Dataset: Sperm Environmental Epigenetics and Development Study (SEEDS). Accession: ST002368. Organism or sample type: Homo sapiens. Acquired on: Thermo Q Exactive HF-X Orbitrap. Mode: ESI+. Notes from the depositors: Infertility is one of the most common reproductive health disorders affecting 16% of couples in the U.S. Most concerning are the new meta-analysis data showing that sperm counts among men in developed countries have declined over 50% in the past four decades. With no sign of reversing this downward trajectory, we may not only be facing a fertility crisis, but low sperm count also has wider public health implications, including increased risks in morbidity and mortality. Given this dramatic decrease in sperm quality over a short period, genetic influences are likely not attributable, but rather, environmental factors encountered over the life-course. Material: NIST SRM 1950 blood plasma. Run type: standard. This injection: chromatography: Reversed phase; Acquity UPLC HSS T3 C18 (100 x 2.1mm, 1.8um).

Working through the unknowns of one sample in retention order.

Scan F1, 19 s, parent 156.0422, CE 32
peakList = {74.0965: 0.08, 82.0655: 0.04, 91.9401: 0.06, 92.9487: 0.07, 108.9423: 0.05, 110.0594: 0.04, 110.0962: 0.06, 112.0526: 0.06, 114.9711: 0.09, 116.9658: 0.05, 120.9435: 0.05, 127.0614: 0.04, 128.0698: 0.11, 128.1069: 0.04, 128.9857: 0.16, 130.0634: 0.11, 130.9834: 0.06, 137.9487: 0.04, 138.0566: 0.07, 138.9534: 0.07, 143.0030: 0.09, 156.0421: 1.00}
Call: Mass differences fit CO2 to 112.0526. No confident formula. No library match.

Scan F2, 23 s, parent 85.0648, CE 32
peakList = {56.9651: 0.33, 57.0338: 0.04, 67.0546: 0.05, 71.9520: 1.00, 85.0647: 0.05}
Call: Tentative composition C5H9O+. This spectrum alone may not be enough to confirm it. The spectrum may be mixed.

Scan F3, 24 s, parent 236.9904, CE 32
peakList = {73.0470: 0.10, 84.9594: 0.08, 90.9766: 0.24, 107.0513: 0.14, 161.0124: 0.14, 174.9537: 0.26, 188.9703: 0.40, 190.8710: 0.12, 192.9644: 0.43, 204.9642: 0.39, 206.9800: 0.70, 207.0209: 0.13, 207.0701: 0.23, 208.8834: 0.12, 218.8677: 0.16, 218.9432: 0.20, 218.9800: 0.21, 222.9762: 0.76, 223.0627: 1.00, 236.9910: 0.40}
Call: Reads as inorganic or metal-containing ion. Estimated probability 0.80. The spectrum may be mixed.

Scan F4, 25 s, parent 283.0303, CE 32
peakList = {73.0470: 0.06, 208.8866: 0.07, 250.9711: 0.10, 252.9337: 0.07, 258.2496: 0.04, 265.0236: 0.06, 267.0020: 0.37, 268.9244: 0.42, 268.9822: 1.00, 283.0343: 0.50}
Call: Reads as inorganic or metal-containing ion. Estimated probability 0.80.

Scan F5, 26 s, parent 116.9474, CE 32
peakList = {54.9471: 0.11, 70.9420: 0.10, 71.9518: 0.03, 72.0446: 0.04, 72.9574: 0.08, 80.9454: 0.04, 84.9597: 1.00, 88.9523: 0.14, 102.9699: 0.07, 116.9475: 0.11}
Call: Reads as inorganic or metal-containing ion. Estimated probability 0.80. The spectrum may be mixed.

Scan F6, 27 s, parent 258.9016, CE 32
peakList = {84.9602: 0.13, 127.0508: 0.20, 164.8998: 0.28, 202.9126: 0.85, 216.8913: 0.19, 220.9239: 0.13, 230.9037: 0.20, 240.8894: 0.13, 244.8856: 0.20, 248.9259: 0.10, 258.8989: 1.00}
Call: Reads as inorganic or metal-containing ion. Estimated probability 0.80.

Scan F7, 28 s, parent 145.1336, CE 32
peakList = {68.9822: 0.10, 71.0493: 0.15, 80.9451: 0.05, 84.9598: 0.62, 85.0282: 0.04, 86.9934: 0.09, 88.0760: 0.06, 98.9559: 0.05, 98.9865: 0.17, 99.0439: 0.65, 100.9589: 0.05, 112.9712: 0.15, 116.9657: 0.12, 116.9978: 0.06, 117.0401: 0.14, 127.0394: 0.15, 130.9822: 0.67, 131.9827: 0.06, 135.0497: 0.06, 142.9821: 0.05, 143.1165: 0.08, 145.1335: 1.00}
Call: Tentative composition C7H17N2O+. Much of the strong signal is not assigned to this ion. The spectrum may be mixed.

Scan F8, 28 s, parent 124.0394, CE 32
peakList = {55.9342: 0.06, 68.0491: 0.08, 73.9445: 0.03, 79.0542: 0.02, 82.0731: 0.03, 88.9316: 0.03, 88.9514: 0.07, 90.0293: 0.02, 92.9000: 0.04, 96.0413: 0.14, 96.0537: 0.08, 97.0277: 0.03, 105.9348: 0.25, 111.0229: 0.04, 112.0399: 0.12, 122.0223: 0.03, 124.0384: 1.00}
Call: Tentative composition C6H6NO2+. This spectrum alone may not be enough to confirm it. The spectrum may be mixed.

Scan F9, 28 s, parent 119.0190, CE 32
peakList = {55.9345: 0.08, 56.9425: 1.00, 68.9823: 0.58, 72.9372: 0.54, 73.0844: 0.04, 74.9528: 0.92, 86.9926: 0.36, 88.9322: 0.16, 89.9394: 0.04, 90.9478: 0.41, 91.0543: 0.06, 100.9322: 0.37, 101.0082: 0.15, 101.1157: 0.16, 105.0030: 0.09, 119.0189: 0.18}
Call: Reads as inorganic or metal-containing ion. Estimated probability 0.80. The spectrum may be mixed.

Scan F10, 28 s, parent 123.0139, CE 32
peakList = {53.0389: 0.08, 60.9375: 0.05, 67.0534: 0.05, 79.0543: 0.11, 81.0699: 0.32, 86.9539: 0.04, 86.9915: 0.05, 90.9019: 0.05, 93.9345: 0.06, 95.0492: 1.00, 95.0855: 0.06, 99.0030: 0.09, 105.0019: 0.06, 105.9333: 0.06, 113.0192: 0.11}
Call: No confident formula. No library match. The spectrum may be mixed.

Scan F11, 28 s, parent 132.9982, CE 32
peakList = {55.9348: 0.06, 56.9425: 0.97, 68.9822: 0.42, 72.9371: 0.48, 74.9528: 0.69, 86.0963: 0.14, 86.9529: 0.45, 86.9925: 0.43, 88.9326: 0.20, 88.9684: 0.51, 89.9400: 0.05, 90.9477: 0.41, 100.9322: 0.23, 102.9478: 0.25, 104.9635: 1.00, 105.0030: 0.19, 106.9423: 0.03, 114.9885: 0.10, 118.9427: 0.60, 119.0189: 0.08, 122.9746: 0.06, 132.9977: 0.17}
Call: Reads as inorganic or metal-containing ion. Estimated probability 0.80. The spectrum may be mixed.

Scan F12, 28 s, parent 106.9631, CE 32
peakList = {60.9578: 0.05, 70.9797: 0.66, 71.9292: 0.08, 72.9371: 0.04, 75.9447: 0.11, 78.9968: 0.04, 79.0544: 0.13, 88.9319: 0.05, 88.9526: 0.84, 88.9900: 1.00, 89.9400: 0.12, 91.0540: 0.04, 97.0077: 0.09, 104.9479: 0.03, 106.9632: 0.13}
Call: Reads as inorganic or metal-containing ion. This scan alone may not settle the call. Estimated probability 0.78. The spectrum may be mixed.

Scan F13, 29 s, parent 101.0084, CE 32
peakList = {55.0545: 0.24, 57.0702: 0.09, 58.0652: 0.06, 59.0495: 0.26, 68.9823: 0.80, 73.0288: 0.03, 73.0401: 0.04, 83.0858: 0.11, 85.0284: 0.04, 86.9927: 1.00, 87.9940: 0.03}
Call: Likely magnesium adduct ion: MgC2H5O3+. Estimated probability 0.97. The spectrum may be mixed.

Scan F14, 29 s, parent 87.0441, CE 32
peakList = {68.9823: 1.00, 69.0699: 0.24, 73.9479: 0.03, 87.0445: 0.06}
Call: The ion is C4H7O2+. May be an in-source fragment. Much of the strong signal is not assigned to this ion. The spectrum may be mixed.

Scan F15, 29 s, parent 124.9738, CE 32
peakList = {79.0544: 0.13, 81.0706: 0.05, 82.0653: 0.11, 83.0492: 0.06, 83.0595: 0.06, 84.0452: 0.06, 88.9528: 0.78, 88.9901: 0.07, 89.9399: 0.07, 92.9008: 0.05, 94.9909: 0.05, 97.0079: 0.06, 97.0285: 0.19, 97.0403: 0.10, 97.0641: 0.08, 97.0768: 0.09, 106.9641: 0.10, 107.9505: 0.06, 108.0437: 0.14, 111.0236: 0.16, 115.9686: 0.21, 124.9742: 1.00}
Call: Mass differences fit 2 H2O to 88.9528. No confident formula. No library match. The spectrum may be mixed.
